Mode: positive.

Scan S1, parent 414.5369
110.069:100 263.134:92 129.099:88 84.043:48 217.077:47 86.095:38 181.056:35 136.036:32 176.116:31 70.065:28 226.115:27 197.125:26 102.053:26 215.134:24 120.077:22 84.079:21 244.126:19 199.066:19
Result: By mass alone: 86.095 C5H12N+, 70.065 C4H8N+. tR 200 s.

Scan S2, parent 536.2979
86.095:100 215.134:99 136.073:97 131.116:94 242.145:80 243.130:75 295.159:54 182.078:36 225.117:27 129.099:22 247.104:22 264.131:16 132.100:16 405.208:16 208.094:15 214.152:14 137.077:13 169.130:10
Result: By mass alone: 86.095 C5H12N+. tR 201 s.

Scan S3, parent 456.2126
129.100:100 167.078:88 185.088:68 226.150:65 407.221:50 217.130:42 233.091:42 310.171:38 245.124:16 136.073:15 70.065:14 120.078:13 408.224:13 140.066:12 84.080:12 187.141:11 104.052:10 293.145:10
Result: By mass alone: 84.080 C5H10N+, 70.065 C4H8N+. tR 201 s.

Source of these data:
Species: Mus musculus
Instrument: impact
Method: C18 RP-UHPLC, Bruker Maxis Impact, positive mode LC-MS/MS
